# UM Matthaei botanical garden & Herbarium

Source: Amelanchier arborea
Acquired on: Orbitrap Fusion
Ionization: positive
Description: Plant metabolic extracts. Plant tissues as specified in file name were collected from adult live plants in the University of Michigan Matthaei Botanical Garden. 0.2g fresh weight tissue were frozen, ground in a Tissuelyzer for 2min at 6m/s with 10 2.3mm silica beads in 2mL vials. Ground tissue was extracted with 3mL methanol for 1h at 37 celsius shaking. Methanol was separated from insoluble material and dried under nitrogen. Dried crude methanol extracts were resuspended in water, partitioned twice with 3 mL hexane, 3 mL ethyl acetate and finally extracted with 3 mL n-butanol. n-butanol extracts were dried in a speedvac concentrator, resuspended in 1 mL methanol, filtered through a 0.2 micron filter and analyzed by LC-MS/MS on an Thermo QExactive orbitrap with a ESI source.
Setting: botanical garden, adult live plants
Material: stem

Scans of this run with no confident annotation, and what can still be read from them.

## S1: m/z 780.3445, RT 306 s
167.0703	100	C9H11O3+
181.0855	4	C10H13O3+
184.0734	4
189.0911	2
193.0858	10	C11H13O3+
211.0967	26	C11H15O4+
361.1643	13	C20H25O6+
670.2569	2
754.1837	2
Assignment: Likely formula C38H50O16 ([M+NH4]+, ion C38H54NO16+). (p = 0.83)

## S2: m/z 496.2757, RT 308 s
81.0705	100	C6H9+
85.0290	40	C4H5O2+
95.0859	9	C7H11+
97.0288	9	C5H5O2+
105.0339	4
127.0392	20	C6H7O3+
137.1325	52	C10H17+
145.0496	51	C6H9O4+
163.0599	21	C6H11O5+
325.1118	4
Assignment: Tentatively Jasminoside N, CC(C)=CCCC(C)=CCOC1OC(COC2OC(CO)C(O)C(O)C2O)C(O)C(O)C1O or a related isomer (C22H38O11, [M+NH4]+). Likely class: Prenol lipids. (p = 0.51).
Possible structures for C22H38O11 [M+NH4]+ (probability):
12% Jasminoside N, CC(C)=CCCC(C)=CCOC1OC(COC2OC(CO)C(O)C(O)C2O)C(O)C(O)C1O
9% C=CC(C)(CCC=C(C)C)OC1OC(CO)C(OC2OC(CO)C(O)C(O)C2O)C(O)C1O
6% CC(C)=CCCC(C)=CCOC1OC(CO)C(OC2OC(CO)C(O)C(O)C2O)C(O)C1O
3% C=CC(C)(CCC=C(C)C)OC1OC(COC2OC(CO)C(O)C(O)C2O)C(O)C(O)C1O (in silico)
70% not listed

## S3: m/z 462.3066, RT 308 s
71.0499	13	C4H7O+
125.0964	25	C8H13O+
127.1117	14	C8H15O+
133.1012	58	C10H13+
143.1066	55	C8H15O2+
159.1169	11	C12H15+
167.1431	59	C11H19O+
201.1628	22
219.1743	100	C15H23O+
237.1850	29	C15H25O2+
Assignment: Likely formula C23H40O8 ([M+NH4]+, ion C23H44NO8+). (p = 0.81)

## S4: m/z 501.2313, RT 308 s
58.9045	2
363.0897	94	C12H20NaO11+
365.1053	37	C12H22NaO11+
455.1947	5
501.2300	100	C22H38NaO11+ (precursor)
Assignment: Best ion formula, uncertain: C22H38NaO11+. A better scan would help confirm this. (p = 0.78)

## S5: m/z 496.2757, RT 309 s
81.0705	100	C6H9+
85.0290	62	C4H5O2+
95.0860	18	C7H11+
97.0289	11	C5H5O2+
105.0338	13	C7H5O+
127.0392	25	C6H7O3+
137.1325	81	C10H17+
145.0495	78	C6H9O4+
155.1429	42	C10H19O+
163.0603	30	C6H11O5+
Assignment: Tentatively Jasminoside N, CC(C)=CCCC(C)=CCOC1OC(COC2OC(CO)C(O)C(O)C2O)C(O)C(O)C1O or a related isomer (C22H38O11, [M+NH4]+). (p = 0.51).
Possible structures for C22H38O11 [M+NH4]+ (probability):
12% Jasminoside N, CC(C)=CCCC(C)=CCOC1OC(COC2OC(CO)C(O)C(O)C2O)C(O)C(O)C1O
9% C=CC(C)(CCC=C(C)C)OC1OC(CO)C(OC2OC(CO)C(O)C(O)C2O)C(O)C1O
6% CC(C)=CCCC(C)=CCOC1OC(CO)C(OC2OC(CO)C(O)C(O)C2O)C(O)C1O
3% C=CC(C)(CCC=C(C)C)OC1OC(COC2OC(CO)C(O)C(O)C2O)C(O)C(O)C1O (in silico)
70% not listed

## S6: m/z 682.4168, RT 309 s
199.1478	6	C15H19+
275.0906	8	C15H15O5+
281.1896	6	C20H25O+
380.8146	6
403.3009	8
421.3096	23
439.3225	12	C29H43O3+
449.3036	8
457.3299	100	C29H45O4+
467.3141	25
Assignment: Tentatively Ilexsaponin A1, CC1CCC2(C(=O)OC3OC(CO)C(O)C(O)C3O)CCC3(C)C(=CCC4C5(C)CCC(O)C(C)(C(=O)O)C5CCC43C)C2C1(C)O or a related isomer (C36H56O11, [M+NH4]+). (p = 0.56)

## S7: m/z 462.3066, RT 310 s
71.0499	9	C4H7O+
125.0962	18	C8H13O+
133.1012	33	C10H13+
143.1068	39	C8H15O2+
149.1322	19	C11H17+
167.1430	100	C11H19O+
169.1221	8	C10H17O2+
201.1635	13	C15H21+
219.1743	85	C15H23O+
237.1844	19	C15H25O2+
Assignment: Likely formula C23H40O8 ([M+NH4]+, ion C23H44NO8+). (p = 0.81)

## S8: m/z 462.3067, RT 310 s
71.0498	8	C4H7O+
125.0963	16	C8H13O+
133.1012	33	C10H13+
143.1067	41	C8H15O2+
147.1168	8	C11H15+
149.1326	18	C11H17+
167.1430	100	C11H19O+
201.1637	11	C15H21+
219.1743	75	C15H23O+
237.1847	20	C15H25O2+
Assignment: Likely formula C23H40O8 ([M+NH4]+, ion C23H44NO8+). (p = 0.81)
